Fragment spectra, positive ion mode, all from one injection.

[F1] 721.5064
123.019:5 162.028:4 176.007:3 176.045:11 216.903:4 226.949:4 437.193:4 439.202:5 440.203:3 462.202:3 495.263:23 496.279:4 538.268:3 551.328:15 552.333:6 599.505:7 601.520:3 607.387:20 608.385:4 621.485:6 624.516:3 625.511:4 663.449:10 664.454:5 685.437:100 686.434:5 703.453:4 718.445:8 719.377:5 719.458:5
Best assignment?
Best ion formula, uncertain: C44H70N2O4P+. Another ion of the same compound would help confirm this. Much of the strong signal is not assigned to this ion. tR 8.6 min.

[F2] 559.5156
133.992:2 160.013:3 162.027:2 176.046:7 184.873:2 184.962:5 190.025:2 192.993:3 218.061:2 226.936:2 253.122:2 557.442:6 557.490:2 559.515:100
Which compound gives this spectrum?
Reads as inorganic or metal-containing ion. A better scan would help confirm this. tR 8.6 min.

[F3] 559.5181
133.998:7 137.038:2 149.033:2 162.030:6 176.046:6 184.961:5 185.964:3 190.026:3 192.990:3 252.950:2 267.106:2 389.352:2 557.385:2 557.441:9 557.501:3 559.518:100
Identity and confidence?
Reads as inorganic or metal-containing ion. A better scan would help confirm this. tR 8.6 min.

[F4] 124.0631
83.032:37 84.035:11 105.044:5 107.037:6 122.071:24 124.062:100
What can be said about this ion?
Precursor loses NH3 to 107.037. tR 9.2 min.

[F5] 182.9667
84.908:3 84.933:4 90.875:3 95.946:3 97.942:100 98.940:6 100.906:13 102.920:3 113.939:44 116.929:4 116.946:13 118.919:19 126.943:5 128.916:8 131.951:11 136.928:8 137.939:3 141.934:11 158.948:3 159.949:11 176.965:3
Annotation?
Reads as inorganic or metal-containing ion. tR 9.8 min.

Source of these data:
Study organism: Several mushrooms species
MS platform: impact HD
Run details: material: mushroom fruiting body tissue; extract: methanol; setting: wild collected, mushroom festival, rural
Project: Mount Pisgah Mushrooms 2019 Samples
